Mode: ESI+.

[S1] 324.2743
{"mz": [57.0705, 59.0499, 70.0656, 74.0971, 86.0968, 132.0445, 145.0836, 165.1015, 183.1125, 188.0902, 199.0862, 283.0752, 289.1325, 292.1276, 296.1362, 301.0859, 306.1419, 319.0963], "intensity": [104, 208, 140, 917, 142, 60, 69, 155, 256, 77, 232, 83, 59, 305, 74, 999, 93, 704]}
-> Small ions: 86.0968 C5H12N+, 74.0971 C4H12N+, 70.0656 C4H8N+. Retention time: 112 s.

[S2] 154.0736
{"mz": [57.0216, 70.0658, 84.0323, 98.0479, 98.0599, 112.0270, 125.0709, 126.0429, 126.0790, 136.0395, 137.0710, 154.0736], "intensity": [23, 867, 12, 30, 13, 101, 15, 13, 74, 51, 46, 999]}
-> Neutral losses: C3H6 to 112.0270. Small ions: 137.0710 C7H9N2O+. Retention time: 113 s.

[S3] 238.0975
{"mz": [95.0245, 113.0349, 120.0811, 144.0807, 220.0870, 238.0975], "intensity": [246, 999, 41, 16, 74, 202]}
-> C14H12N3O+; most likely C14H11N3O as [M+H]+. No structure assigned. Much of the strong signal is not assigned to this ion. Retention time: 116 s.

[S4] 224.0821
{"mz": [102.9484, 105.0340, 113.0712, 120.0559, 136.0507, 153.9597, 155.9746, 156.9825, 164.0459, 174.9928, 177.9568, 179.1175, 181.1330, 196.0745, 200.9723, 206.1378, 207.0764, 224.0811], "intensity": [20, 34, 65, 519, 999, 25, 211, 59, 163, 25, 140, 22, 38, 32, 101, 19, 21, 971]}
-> Tentative composition C13H10N3O+. Retention time: 118 s.
Fragment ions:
224.0811 precursor
136.0507 C6H6N3O+ (loss of C7H4)
120.0559 C6H6N3+

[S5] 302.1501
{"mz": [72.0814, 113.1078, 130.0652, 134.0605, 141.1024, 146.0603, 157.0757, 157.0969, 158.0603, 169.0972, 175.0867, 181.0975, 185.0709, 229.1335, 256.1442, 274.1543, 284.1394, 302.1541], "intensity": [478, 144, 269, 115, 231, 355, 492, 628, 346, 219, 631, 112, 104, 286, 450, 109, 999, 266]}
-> Tentatively CC(C)C1NC(=O)C2CC3(O)c4ccccc4NC3N2C1=O or a related isomer (C16H19N3O3, [M+H]+). Retention time: 120 s.
Fragment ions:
302.1541 precursor
284.1394 C16H18N3O2+ (loss of H2O)
256.1442 C15H18N3O+ (loss of CH2O2)
229.1335 C14H17N2O+ (loss of C2H3NO2)
185.0709 C11H9N2O+
181.0975 C9H13N2O2+
175.0867 C10H11N2O+
169.0972 C8H13N2O2+
158.0603 C10H8NO+
157.0969 C7H13N2O2+
157.0757 C10H9N2+
146.0603 C9H8NO+
141.1024 C7H13N2O+
134.0605 C8H8NO+
130.0652 C9H8N+
113.1078 C6H13N2+
72.0814 C4H10N+
Candidates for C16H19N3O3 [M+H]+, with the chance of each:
CC(C)C1NC(=O)C2CC3(O)c4ccccc4NC3N2C1=O, p=60%
something else, p=40%

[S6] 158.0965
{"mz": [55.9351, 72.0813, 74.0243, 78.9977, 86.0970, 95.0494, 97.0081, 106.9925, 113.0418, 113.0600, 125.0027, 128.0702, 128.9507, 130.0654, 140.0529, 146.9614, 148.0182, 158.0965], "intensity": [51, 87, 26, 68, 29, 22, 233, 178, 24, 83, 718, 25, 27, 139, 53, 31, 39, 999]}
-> Neutral losses: C2H4 to 130.0654. Small ions: 130.0654 C9H8N+. Possible markers: 130.0654 (indole methylene). Retention time: 120 s.

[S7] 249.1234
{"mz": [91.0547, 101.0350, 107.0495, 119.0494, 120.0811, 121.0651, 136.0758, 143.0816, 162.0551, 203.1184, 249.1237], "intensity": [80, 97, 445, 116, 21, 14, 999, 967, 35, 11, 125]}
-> [M+H]+ of C13H16N2O3; best candidate, uncertain: 5-[(4-hydroxyphenyl)methyl]-3-propylimidazolidine-2,4-dione, CCCN1C(=O)NC(Cc2ccc(O)cc2)C1=O. Retention time: 121 s.
Fragment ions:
249.1237 precursor
143.0816 C6H11N2O2+
136.0758 C8H10NO+
119.0494 C8H7O+
107.0495 C7H7O+
101.0350 C3H5N2O2+
91.0547 C7H7+
Candidates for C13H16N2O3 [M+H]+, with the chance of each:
5-[(4-hydroxyphenyl)methyl]-3-propylimidazolidine-2,4-dione, CCCN1C(=O)NC(Cc2ccc(O)cc2)C1=O, p=68%
something else, p=32%

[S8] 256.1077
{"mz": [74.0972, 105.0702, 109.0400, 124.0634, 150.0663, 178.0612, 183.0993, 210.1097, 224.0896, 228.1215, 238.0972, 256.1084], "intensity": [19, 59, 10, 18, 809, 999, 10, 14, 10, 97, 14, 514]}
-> C14H14N3O2+; most likely C14H13N3O2 as [M+H]+. No structure assigned. A better scan would help confirm this. Retention time: 121 s.
Fragment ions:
256.1084 precursor
178.0612 C8H8N3O2+ (loss of C6H6)
150.0663 C7H8N3O+
105.0702 C8H9+

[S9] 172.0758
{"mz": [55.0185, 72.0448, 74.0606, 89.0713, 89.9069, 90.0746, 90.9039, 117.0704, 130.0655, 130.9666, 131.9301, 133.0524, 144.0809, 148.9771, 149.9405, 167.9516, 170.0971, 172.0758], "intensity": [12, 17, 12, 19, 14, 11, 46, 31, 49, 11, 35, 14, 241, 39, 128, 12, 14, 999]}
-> Tentative composition C11H10NO+. Retention time: 122 s.
Fragment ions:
172.0758 precursor
144.0809 C10H10N+ (loss of CO)
130.0655 C9H8N+ (loss of C2H2O)
117.0704 C9H9+ (loss of C2HNO)
72.0448 C3H6NO+
55.0185 C3H3O+

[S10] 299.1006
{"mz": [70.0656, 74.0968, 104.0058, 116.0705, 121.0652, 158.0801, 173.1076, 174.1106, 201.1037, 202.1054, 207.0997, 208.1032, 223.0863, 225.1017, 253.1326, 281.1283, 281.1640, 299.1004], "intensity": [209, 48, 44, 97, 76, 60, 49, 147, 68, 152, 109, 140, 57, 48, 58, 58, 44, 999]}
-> Ion formula C14H16N2NaO4+; adduct and structure open. This ion alone may not settle the call. Retention time: 123 s.

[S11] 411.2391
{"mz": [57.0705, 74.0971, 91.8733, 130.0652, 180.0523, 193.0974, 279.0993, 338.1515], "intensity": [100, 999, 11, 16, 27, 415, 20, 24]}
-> Formula candidates: C23H31N4O3+ (73% of fragment height). The first would be C23H30N4O3 as [M+H]+. If C23H31N4O3+: peaks explained: 193.0974 C10H13N2O2+, 74.0971 C4H12N+, 57.0705 C4H9+. Retention time: 123 s.

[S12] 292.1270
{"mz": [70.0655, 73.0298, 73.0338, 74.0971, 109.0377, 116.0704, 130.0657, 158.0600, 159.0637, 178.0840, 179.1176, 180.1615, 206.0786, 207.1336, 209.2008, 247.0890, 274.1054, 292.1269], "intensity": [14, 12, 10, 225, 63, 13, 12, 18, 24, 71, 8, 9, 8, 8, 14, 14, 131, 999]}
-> Tentative composition C12H19N3NaO4+. Retention time: 123 s.
Fragment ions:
292.1269 precursor
178.0840 C8H13NNaO2+
159.0637 C5H12NaO4+
158.0600 C10H8NO+
130.0657 C9H8N+
116.0704 C5H10NO2+
109.0377 C3H6N2NaO+
74.0971 C4H12N+
70.0655 C4H8N+
Candidates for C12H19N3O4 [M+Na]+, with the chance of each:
NC(=O)CC(N)C(=O)N1CC2CCCC2C1C(=O)O, p=19%
something else, p=81%

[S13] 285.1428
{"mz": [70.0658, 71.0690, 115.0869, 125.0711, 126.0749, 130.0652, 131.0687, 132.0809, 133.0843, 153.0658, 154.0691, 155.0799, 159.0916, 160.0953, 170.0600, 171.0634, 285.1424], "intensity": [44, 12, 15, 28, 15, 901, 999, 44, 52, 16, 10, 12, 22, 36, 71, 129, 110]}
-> cyclo(L-Trp-L-Pro), O=C1NC(Cc2c[nH]c3ccccc23)C(=O)N2CCCC12 or a close isomer (C16H17N3O2, [M+H]+). Likely class: Carboxylic acids and derivatives. The selected precursor is its M+1 isotope peak. Retention time: 124 s.

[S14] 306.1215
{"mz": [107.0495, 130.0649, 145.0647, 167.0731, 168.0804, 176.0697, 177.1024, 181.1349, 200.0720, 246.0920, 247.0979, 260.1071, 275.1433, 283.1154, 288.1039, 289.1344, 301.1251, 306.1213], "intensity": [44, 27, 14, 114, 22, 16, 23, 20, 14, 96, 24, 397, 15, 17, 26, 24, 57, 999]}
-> Ion formula C16H17N3NaO2+; adduct and structure open. This ion alone may not settle the call. Retention time: 124 s.

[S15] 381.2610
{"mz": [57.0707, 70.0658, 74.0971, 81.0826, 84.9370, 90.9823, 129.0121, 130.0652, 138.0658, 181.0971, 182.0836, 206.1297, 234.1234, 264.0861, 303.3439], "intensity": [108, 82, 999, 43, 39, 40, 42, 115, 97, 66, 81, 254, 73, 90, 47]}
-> Small ions: 130.0652 C9H8N+, 74.0971 C4H12N+. Retention time: 125 s.

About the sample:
Sample origin: Bacillus subtilis
Study design: Bacillus subtilis was exposed to the antibiotics sulfamethoxazole and sulfadimethoxine and the pesticide asulam to look for biotransformation products. Chemical proportionality analysis was used to link parent compounds to their metabolites. Controls without xenobiotic were run alongside.
Treatment: untreated control
Project: ChemProp2-Xenobiotic Metabolism
